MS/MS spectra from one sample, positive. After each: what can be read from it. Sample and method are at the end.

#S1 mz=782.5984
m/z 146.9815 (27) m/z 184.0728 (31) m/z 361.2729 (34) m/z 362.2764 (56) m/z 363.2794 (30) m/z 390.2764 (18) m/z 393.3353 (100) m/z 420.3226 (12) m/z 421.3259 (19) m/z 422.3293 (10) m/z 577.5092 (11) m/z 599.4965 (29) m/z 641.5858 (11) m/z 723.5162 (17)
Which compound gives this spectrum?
No formula scored well. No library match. Observed at 61.4 min.

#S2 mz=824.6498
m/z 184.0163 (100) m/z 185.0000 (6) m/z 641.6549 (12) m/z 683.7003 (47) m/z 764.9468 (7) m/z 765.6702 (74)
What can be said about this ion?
A weak lead: PC O-40:4, C48H90NO7P, [M+H]+. Observed at 61.0 min.

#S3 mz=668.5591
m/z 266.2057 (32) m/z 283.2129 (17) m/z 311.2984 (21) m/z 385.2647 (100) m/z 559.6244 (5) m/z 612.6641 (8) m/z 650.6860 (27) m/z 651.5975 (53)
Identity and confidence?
Best ion formula, uncertain: C43H74NO4+. A better scan would help confirm this. Observed at 60.9 min.

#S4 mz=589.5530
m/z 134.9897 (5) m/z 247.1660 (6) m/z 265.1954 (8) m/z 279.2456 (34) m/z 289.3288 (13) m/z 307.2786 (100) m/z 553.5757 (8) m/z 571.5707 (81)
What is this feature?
The ion is C39H73O3+. A better scan would help confirm this. Some main peaks are unassigned, so the spectrum may be mixed. Observed at 60.7 min.

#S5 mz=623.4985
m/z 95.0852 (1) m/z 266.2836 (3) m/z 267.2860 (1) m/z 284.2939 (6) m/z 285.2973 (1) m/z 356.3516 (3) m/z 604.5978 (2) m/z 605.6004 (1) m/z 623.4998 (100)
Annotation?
Best ion formula, uncertain: C39H68NaO4+. Another ion of the same compound would help confirm this. Observed at 61.3 min.

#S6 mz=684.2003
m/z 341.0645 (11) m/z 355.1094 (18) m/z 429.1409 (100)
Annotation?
Reads as siloxane background ion. A better scan would help confirm this. Observed at 61.2 min.

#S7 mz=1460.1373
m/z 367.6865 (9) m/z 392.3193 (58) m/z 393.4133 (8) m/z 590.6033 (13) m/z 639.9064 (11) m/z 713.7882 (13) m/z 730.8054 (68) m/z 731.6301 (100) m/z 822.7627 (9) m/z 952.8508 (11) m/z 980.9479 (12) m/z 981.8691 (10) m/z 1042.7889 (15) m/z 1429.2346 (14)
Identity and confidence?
Best ion formula, uncertain: C82H161N2O14P2+. Another ion of the same compound would help confirm this. Some main peaks are unassigned, so the spectrum may be mixed. Observed at 60.7 min.

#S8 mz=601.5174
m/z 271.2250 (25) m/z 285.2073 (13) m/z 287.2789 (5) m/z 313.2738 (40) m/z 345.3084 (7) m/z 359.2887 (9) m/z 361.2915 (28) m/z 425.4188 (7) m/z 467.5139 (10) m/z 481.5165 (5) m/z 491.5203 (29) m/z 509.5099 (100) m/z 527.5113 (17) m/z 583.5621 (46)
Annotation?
Best ion formula, uncertain: C39H69O4+. A better scan would help confirm this. Observed at 61.3 min.

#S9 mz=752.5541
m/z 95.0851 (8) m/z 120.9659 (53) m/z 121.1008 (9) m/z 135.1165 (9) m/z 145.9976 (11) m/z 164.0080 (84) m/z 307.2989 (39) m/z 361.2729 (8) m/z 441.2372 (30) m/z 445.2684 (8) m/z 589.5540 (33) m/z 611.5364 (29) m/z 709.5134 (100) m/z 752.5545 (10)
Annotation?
Precursor loses C2H8NO4P to 611.5364. By mass alone: 135.1165 C10H15+, 121.1008 C9H13+, 95.0851 C7H11+. No formula scored well. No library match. Observed at 60.8 min.

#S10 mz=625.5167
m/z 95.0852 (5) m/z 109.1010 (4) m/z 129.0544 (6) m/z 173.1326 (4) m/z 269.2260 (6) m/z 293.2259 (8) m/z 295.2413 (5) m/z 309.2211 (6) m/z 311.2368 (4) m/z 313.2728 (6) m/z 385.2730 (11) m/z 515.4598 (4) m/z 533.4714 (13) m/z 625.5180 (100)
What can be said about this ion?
Best ion formula, uncertain: C41H69O4+. Observed at 60.8 min.
Annotated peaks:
  m/z 625.5180 C41H69O4+ precursor
  m/z 533.4714 C38H61O+ loss of C3H8O3
  m/z 515.4598 C38H59+ loss of C3H10O4
  m/z 385.2730 C25H37O3+
  m/z 313.2728 C19H37O3+
  m/z 311.2368 C22H31O+
  m/z 309.2211 C22H29O+
  m/z 295.2413 C22H31+
  m/z 293.2259 C22H29+
  m/z 269.2260 C20H29+
  m/z 173.1326 C13H17+
  m/z 129.0544 C6H9O3+
  m/z 109.1010 C8H13+
  m/z 95.0852 C7H11+

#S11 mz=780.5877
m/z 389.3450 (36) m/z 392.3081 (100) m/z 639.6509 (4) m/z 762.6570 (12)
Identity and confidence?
Best ion formula, uncertain: C45H83NO7P+. A better scan would help confirm this. Observed at 60.5 min.

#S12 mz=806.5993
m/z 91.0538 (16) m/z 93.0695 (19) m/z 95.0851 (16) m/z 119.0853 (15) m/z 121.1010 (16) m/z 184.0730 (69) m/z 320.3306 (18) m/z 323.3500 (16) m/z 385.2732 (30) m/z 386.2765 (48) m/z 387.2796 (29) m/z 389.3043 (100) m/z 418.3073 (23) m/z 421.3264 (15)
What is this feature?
Best ion formula, uncertain: C47H85NO7P+. Observed at 60.6 min.
Annotated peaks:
  m/z 418.3073 C22H45NO4P+
  m/z 389.3043 C25H41O3+
  m/z 385.2732 C25H37O3+
  m/z 320.3306 C22H42N+
  m/z 184.0730 C5H15NO4P+
  m/z 121.1010 C9H13+
  m/z 119.0853 C9H11+
  m/z 95.0851 C7H11+
  m/z 93.0695 C7H9+
  m/z 91.0538 C7H7+

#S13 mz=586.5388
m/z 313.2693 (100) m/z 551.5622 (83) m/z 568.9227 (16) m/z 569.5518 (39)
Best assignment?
The ion is C35H72NO5+. Some main peaks are unassigned, so the spectrum may be mixed. Observed at 61.0 min.

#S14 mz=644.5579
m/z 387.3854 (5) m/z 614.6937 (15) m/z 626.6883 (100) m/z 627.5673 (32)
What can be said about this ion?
Best ion formula, uncertain: C41H74NO4+. Another ion of the same compound would help confirm this. Some main peaks are unassigned, so the spectrum may be mixed. Observed at 61.2 min.

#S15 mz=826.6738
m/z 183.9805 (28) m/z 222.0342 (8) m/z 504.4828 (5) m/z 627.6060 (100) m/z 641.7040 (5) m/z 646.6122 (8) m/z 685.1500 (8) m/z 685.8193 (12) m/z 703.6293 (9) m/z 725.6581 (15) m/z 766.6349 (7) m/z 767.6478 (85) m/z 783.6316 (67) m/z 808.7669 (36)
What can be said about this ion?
Likely the lipid HexCer 42:1;O4 (C48H93NO10, [M+H-H2O]+). Observed at 60.5 min.

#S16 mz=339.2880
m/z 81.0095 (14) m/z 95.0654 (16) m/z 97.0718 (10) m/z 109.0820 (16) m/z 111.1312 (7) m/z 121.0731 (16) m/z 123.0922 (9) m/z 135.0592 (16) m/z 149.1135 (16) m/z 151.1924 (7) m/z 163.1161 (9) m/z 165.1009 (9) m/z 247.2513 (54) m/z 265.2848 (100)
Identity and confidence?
Best ion formula, uncertain: C21H39O3+. A better scan would help confirm this. Observed at 61.4 min.

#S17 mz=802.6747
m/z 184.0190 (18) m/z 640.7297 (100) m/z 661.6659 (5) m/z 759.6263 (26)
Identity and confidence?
The ion is C46H92NO9+. A better scan would help confirm this. Some main peaks are unassigned, so the spectrum may be mixed. Observed at 61.5 min.

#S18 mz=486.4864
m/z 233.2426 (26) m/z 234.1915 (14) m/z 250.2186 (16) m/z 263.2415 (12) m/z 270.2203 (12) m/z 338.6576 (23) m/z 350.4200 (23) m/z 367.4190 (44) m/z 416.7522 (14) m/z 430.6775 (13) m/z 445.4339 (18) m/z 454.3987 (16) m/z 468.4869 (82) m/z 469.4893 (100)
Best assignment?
Best ion formula, uncertain: C30H64NO3+. A better scan would help confirm this. Observed at 61.4 min.

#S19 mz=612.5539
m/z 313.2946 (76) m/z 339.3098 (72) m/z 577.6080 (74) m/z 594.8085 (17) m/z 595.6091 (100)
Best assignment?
The ion is C37H74NO5+. A better scan would help confirm this. Some main peaks are unassigned, so the spectrum may be mixed. Observed at 61.2 min.

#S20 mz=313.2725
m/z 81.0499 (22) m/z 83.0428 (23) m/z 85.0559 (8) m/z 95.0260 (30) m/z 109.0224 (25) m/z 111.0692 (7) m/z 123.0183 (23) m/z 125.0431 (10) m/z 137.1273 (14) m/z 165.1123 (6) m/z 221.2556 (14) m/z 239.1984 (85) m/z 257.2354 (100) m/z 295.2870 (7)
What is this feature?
Best ion formula, uncertain: C19H37O3+. A better scan would help confirm this. Observed at 61.1 min.

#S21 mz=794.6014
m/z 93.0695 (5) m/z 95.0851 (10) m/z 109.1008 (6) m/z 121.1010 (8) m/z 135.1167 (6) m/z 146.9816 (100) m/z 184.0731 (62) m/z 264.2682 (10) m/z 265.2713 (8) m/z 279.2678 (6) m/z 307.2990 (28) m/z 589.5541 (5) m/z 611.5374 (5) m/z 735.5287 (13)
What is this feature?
A weak lead: PC O-36:2, C44H86NO7P, [M+Na]+. Observed at 61.2 min.
Annotated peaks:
  m/z 735.5287 C41H77NaO7P+ loss of C3H9N
  m/z 307.2990 C21H39O+
  m/z 279.2678 C19H35O+
  m/z 264.2682 C18H34N+
  m/z 146.9816 C2H5NaO4P+
  m/z 135.1167 C10H15+
  m/z 121.1010 C9H13+
  m/z 109.1008 C8H13+
  m/z 95.0851 C7H11+
  m/z 93.0695 C7H9+

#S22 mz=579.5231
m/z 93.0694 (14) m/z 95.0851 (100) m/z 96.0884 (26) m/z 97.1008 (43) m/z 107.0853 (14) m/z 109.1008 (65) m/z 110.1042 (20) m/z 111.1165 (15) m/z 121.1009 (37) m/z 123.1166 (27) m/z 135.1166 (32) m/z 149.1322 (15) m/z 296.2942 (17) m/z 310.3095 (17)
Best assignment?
By mass alone: 149.1322 C11H17+, 135.1166 C10H15+, 123.1166 C9H15+, 121.1009 C9H13+, 111.1165 C8H15+, 109.1008 C8H13+, 107.0853 C8H11+, 97.1008 C7H13+, 95.0851 C7H11+, 93.0694 C7H9+. Candidate ion formulas, none certain: C39H67N2O+ (score 0.15, explains 73%). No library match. Observed at 61.4 min.

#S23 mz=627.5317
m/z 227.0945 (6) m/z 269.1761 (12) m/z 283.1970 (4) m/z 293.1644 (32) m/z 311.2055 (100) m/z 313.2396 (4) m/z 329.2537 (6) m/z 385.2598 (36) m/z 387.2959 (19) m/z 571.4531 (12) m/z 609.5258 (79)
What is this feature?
Best ion formula, uncertain: C41H71O4+. Some main peaks are unassigned, so the spectrum may be mixed. Observed at 61.1 min.

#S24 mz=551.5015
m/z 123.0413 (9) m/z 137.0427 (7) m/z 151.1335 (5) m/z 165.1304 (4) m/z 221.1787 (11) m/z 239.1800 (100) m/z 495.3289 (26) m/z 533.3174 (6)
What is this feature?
Best ion formula, uncertain: C35H67O4+. Observed at 61.1 min.
Annotated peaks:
  m/z 239.1800 C18H23+

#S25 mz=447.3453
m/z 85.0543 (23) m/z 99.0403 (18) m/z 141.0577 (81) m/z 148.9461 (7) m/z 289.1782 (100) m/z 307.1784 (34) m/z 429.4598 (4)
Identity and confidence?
Likely formula C28H46O4 ([M+H]+, ion C28H47O4+). Some main peaks are unassigned, so the spectrum may be mixed. Observed at 60.6 min.

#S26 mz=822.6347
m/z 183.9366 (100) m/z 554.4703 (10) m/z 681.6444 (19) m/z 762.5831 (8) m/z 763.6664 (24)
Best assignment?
Best ion formula, uncertain: C48H89NO7P+. A better scan would help confirm this. Some main peaks are unassigned, so the spectrum may be mixed. Observed at 61.1 min.

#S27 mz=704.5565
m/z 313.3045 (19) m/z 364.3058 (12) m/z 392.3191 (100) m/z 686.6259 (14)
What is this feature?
The ion is C39H79NO7P+. A better scan would help confirm this. Some main peaks are unassigned, so the spectrum may be mixed. Observed at 60.5 min.

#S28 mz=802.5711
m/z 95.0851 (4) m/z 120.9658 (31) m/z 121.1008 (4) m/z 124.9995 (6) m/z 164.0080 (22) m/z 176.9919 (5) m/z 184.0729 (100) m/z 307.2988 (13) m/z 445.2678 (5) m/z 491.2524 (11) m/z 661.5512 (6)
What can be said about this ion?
Best ion formula, uncertain: C45H82NNaO7P+. Likely class: Glycerophospholipids. Observed at 60.5 min.
Annotated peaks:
  m/z 661.5512 C43H74NaO3+ loss of C2H8NO4P
  m/z 491.2524 C25H41NaO6P+
  m/z 445.2678 C21H43NaO6P+
  m/z 307.2988 C21H39O+
  m/z 176.9919 C3H7NaO5P+
  m/z 164.0080 C2H8NNaO4P+
  m/z 121.1008 C9H13+
  m/z 95.0851 C7H11+

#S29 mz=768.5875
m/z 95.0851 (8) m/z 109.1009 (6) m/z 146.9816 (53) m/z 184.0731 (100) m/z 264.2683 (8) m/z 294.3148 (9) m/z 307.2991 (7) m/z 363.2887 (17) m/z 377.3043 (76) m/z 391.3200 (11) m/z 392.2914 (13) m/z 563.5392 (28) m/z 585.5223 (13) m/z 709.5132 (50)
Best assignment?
Best ion formula, uncertain: C44H83NO7P+. A better scan would help confirm this. Observed at 61.2 min.
Annotated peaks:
  m/z 709.5132 C41H74O7P+ loss of C3H9N
  m/z 585.5223 C39H69O3+ loss of C5H14NO4P
  m/z 563.5392 C37H71O3+
  m/z 392.2914 C20H43NO4P+
  m/z 391.3200 C25H43O3+
  m/z 377.3043 C24H41O3+
  m/z 363.2887 C23H39O3+
  m/z 307.2991 C21H39O+
  m/z 294.3148 C20H40N+
  m/z 264.2683 C18H34N+
  m/z 184.0731 C5H15NO4P+
  m/z 109.1009 C8H13+
  m/z 95.0851 C7H11+

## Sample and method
Organism: Homo sapiens
Instrument: LTQ Orbitrap Velos
Preparation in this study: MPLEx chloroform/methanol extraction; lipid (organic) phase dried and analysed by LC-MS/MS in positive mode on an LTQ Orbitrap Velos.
Time: 24 hours
Method: lipidomics, positive mode
Treatment: MERS-CoV expressing RFP infection
Material: Calu-3 2B4 cells
Dataset: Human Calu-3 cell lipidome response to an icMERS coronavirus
